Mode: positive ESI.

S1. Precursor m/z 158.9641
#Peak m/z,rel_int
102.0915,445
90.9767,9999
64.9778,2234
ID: Likely inorganic or metal-containing ion. Estimated probability 0.80. Observed at 20.5 min.

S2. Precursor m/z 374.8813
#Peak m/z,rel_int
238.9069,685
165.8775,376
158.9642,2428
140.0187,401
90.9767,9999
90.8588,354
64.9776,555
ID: Likely inorganic or metal-containing ion. Estimated probability 0.80. Observed at 20.6 min.

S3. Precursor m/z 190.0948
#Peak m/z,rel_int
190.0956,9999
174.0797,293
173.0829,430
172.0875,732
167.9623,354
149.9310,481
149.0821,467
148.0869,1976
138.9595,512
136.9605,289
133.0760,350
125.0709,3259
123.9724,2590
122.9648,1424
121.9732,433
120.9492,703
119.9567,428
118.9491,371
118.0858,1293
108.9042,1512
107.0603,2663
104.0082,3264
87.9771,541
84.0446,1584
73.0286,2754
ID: Not annotated. Observed at 20.6 min.

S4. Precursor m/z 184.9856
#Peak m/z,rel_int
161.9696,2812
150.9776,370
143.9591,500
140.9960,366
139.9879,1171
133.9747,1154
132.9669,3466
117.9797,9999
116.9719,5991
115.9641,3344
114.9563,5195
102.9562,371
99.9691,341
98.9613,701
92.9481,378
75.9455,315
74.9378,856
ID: Likely inorganic or metal-containing ion. Estimated probability 0.80. Observed at 20.4 min.

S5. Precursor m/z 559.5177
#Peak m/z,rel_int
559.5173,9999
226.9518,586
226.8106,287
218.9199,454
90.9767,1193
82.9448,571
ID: Likely inorganic or metal-containing ion. Estimated probability 0.65. Observed at 20.6 min.

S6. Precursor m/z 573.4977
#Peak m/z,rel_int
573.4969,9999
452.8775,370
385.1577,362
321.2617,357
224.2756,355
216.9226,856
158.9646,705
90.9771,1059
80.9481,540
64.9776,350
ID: Best ion formula, uncertain: C34H66N2NaO3+. This ion alone may not settle the call. Observed at 20.4 min.

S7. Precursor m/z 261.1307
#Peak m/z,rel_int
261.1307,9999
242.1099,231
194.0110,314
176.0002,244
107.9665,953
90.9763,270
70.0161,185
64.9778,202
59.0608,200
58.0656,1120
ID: Unknown. Observed at 20.6 min.

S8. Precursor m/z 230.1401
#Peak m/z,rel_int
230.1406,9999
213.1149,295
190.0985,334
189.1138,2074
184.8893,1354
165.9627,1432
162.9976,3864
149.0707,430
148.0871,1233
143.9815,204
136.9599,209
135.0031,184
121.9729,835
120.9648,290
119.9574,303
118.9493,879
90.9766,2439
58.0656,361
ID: Best ion formula, uncertain: C12H16N5+. This spectrum alone may not be enough to confirm it. Observed at 20.6 min.

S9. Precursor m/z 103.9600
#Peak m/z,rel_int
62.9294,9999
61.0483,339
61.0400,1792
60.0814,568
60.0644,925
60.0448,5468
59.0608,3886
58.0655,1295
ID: No confident match or formula. Observed at 20.6 min.

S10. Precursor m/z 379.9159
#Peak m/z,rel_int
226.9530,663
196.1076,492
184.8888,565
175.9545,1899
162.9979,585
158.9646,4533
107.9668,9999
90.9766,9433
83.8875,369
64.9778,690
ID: Likely inorganic or metal-containing ion. Estimated probability 0.80. Observed at 20.4 min.

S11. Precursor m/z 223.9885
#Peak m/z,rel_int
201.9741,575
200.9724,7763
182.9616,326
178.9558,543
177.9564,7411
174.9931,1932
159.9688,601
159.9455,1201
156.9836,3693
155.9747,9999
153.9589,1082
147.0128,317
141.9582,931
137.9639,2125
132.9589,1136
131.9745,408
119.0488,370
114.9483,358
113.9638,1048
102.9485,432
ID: Likely inorganic or metal-containing ion. Estimated probability 0.80. Observed at 20.6 min.

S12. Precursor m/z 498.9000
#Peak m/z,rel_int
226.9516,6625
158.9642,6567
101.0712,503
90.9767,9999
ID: Reads as salt cluster ion (C7H3O10F6Na6+). Estimated probability 0.96. Observed at 20.4 min.

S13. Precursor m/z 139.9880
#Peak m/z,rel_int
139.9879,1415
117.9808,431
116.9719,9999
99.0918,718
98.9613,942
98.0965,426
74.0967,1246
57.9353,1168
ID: Reads as nickel adduct ion (NiC4H6N2+). Estimated probability 0.60. Observed at 20.5 min.

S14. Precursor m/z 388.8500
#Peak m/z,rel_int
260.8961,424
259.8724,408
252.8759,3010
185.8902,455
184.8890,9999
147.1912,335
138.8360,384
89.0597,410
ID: Likely inorganic or metal-containing ion. Estimated probability 0.80. Observed at 20.6 min.

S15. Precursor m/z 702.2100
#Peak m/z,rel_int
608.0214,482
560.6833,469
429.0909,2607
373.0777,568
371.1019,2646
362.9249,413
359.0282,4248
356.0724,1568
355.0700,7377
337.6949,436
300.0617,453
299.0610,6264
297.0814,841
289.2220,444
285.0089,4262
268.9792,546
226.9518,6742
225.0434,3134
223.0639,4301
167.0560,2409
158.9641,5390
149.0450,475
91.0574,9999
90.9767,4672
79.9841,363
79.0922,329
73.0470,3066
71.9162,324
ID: Likely siloxane background ion. Estimated probability 0.95. Observed at 20.5 min.

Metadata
MS platform: Q-Exactive plus
This injection: method: MS1 resolution 17K, TOP8; run type: standard; material: NIH standard mixture; dose: concentration level 3
Data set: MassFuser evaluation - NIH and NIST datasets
